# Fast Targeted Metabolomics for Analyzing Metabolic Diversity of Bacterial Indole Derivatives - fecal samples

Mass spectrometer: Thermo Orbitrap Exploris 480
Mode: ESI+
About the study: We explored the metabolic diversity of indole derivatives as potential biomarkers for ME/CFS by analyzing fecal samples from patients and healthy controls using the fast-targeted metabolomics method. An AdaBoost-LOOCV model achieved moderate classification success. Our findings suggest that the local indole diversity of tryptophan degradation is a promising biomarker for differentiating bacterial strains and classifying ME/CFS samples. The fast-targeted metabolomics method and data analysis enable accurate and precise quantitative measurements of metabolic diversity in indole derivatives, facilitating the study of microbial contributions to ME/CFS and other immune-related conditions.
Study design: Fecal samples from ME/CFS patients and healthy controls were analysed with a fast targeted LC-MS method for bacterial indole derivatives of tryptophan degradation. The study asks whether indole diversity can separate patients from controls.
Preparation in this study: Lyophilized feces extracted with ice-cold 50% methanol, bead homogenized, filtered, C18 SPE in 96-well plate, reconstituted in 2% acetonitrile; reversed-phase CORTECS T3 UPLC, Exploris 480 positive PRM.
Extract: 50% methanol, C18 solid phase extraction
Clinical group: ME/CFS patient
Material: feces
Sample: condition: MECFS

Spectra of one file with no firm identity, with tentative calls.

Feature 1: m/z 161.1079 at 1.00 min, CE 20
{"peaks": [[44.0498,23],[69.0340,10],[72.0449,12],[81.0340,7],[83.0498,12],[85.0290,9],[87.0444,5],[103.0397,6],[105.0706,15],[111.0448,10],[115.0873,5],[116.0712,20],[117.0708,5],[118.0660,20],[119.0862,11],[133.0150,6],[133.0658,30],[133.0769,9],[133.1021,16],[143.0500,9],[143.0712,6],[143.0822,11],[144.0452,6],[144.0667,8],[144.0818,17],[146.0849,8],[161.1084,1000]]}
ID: Likely formula C10H12N2 ([M+H]+, ion C10H13N2+).

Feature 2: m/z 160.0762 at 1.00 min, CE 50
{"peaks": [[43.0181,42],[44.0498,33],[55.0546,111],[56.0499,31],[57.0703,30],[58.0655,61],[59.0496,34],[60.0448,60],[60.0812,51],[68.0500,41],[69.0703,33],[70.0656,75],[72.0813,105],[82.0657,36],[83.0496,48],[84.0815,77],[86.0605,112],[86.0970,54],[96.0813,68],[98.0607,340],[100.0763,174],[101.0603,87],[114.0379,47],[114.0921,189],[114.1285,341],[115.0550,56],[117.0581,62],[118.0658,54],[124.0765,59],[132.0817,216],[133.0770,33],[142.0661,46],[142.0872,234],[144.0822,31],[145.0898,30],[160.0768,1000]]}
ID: Likely formula C10H9NO ([M+H]+, ion C10H10NO+).

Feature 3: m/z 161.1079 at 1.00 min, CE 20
{"peaks": [[44.0498,21,"C2H6N+ (loss of C8H7N)"],[59.0496,8],[69.0339,7],[72.0449,16],[72.0811,6,"C4H10N+ (loss of C6H3N)"],[73.0080,6],[81.0340,8],[85.0291,6],[87.0445,12],[91.0549,13,"C7H7+ (loss of C3H6N2)"],[98.0606,7],[101.0606,6],[105.0706,33,"C8H9+ (loss of C2H4N2)"],[111.0447,8],[113.0716,11],[115.0551,11,"C9H7+ (loss of CH6N2)"],[115.1320,6],[116.0714,28],[118.0659,17,"C8H8N+ (loss of C2H5N)"],[119.0863,16,"C9H11+ (loss of CH2N2)"],[133.0147,7],[133.0657,49],[133.0770,14,"C8H9N2+ (loss of C2H4)"],[133.1022,22],[143.0502,9],[143.0715,9],[143.0909,9],[144.0452,12],[144.0817,107,"C10H10N+ (loss of NH3)"],[161.1084,1000,"C10H13N2+ (precursor)"]]}
ID: Likely formula C10H12N2 ([M+H]+, ion C10H13N2+).
Possible structures for C10H12N2 [M+H]+ (probability): tolazoline, c1ccc(CC2=NCCN2)cc1: 0.12; none of these: 0.88

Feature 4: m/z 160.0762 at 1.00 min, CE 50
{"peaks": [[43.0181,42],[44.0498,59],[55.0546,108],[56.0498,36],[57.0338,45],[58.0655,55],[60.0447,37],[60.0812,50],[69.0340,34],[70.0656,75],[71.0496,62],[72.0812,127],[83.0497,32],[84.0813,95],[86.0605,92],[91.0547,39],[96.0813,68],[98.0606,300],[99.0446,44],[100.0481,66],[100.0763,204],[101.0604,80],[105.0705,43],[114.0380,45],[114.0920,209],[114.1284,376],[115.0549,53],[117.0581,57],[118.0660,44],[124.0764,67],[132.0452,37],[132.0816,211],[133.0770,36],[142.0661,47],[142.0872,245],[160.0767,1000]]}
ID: Likely formula C10H9NO ([M+H]+, ion C10H10NO+).

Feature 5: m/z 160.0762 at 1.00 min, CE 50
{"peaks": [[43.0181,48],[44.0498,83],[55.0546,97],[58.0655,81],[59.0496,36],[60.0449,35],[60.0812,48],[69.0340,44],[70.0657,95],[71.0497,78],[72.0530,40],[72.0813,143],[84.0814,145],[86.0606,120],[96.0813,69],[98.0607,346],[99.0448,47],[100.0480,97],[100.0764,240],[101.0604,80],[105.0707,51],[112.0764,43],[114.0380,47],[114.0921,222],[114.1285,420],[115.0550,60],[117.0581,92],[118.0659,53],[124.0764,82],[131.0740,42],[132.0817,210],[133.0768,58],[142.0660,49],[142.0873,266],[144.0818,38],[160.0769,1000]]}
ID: Likely formula C10H9NO ([M+H]+, ion C10H10NO+).

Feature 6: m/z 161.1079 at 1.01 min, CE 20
{"peaks": [[105.0706,28],[133.0658,31],[134.0972,52,"C9H12N+ (loss of HCN)"],[144.0817,1000,"C10H10N+ (loss of NH3)"],[161.1084,616,"C10H13N2+ (precursor)"]]}
ID: [M+H]+ of C10H12N2; best candidate, uncertain: Tryptamine, NCCc1c[nH]c2ccccc12.
Possible structures for C10H12N2 [M+H]+ (probability): Tryptamine, NCCc1c[nH]c2ccccc12: 0.68; none of these: 0.32

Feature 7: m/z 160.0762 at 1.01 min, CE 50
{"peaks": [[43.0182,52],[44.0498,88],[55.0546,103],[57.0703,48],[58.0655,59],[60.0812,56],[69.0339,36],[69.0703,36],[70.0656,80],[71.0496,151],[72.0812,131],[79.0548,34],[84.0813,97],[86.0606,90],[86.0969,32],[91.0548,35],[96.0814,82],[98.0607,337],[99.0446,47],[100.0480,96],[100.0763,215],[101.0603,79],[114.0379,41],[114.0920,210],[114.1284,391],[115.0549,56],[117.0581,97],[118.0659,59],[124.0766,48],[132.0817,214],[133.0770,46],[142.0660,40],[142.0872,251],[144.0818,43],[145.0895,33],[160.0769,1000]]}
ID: Likely formula C10H9NO ([M+H]+, ion C10H10NO+).

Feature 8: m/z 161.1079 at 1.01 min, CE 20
{"peaks": [[134.0973,47,"C9H12N+ (loss of HCN)"],[144.0817,1000,"C10H10N+ (loss of NH3)"],[161.1084,337,"C10H13N2+ (precursor)"]]}
ID: [M+H]+ of C10H12N2; best candidate, uncertain: Tryptamine, NCCc1c[nH]c2ccccc12.
Possible structures for C10H12N2 [M+H]+ (probability): Tryptamine, NCCc1c[nH]c2ccccc12: 0.69; none of these: 0.31

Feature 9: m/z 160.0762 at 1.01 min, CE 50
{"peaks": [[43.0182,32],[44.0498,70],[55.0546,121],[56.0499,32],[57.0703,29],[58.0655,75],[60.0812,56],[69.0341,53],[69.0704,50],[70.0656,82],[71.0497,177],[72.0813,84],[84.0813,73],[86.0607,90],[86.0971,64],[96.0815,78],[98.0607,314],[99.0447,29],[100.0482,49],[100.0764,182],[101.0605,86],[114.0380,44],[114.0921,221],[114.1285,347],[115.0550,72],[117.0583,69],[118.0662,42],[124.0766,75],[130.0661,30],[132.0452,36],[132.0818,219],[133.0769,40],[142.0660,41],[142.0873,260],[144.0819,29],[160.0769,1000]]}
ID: Likely formula C10H9NO ([M+H]+, ion C10H10NO+).

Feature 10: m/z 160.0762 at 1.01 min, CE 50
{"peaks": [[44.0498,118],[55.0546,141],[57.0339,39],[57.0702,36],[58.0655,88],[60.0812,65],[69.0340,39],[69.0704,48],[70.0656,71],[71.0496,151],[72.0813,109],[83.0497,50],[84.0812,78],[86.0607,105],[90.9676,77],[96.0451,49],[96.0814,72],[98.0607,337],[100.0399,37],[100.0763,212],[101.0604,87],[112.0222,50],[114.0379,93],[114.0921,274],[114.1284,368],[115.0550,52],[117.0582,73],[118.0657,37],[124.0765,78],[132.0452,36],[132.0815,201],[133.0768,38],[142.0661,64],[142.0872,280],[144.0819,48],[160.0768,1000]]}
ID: Likely formula C10H9NO ([M+H]+, ion C10H10NO+).

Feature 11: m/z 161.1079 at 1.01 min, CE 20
{"peaks": [[133.0655,21],[134.0974,40],[144.0817,1000,"C10H10N+ (loss of NH3)"],[161.1084,301,"C10H13N2+ (precursor)"]]}
ID: [M+H]+ of C10H12N2; best candidate, uncertain: Tryptamine, NCCc1c[nH]c2ccccc12.
Possible structures for C10H12N2 [M+H]+ (probability): Tryptamine, NCCc1c[nH]c2ccccc12: 0.69; none of these: 0.31

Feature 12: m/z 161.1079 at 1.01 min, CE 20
{"peaks": [[133.0659,21],[134.0973,39],[144.0817,1000,"C10H10N+ (loss of NH3)"],[161.1084,368,"C10H13N2+ (precursor)"]]}
ID: [M+H]+ of C10H12N2; best candidate, uncertain: Tryptamine, NCCc1c[nH]c2ccccc12.
Possible structures for C10H12N2 [M+H]+ (probability): Tryptamine, NCCc1c[nH]c2ccccc12: 0.69; none of these: 0.31

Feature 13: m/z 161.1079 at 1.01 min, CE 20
{"peaks": [[105.0704,23],[133.0657,32],[134.0972,35],[144.0817,1000,"C10H10N+ (loss of NH3)"],[161.1084,416,"C10H13N2+ (precursor)"]]}
ID: [M+H]+ of C10H12N2; best candidate, uncertain: Tryptamine, NCCc1c[nH]c2ccccc12.
Possible structures for C10H12N2 [M+H]+ (probability): Tryptamine, NCCc1c[nH]c2ccccc12: 0.69; none of these: 0.31

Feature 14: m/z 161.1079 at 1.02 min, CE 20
{"peaks": [[44.0498,24],[105.0705,29],[119.0863,21],[133.0657,36],[133.1020,24],[134.0974,37],[144.0818,1000,"C10H10N+ (loss of NH3)"],[161.1084,557,"C10H13N2+ (precursor)"]]}
ID: [M+H]+ of C10H12N2; best candidate, uncertain: Tryptamine, NCCc1c[nH]c2ccccc12. Likely class: Indoles and derivatives.
Possible structures for C10H12N2 [M+H]+ (probability): Tryptamine, NCCc1c[nH]c2ccccc12: 0.68; none of these: 0.32

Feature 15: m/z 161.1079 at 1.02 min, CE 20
{"peaks": [[44.0497,31],[105.0706,29],[133.0657,53],[133.1021,29],[134.0973,32],[144.0817,1000,"C10H10N+ (loss of NH3)"],[161.1083,724,"C10H13N2+ (precursor)"]]}
ID: [M+H]+ of C10H12N2; best candidate, uncertain: Tryptamine, NCCc1c[nH]c2ccccc12.
Possible structures for C10H12N2 [M+H]+ (probability): Tryptamine, NCCc1c[nH]c2ccccc12: 0.68; none of these: 0.32

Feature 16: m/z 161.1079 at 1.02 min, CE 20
{"peaks": [[44.0498,26],[72.0450,24],[73.0290,27],[105.0705,64,"C8H9+ (loss of C2H4N2)"],[119.0866,28],[133.0657,98],[133.1022,37],[134.0974,38],[144.0817,1000,"C10H10N+ (loss of NH3)"],[161.1085,909,"C10H13N2+ (precursor)"]]}
ID: [M+H]+ of C10H12N2; best candidate, uncertain: Tryptamine, NCCc1c[nH]c2ccccc12.
Possible structures for C10H12N2 [M+H]+ (probability): Tryptamine, NCCc1c[nH]c2ccccc12: 0.67; none of these: 0.33
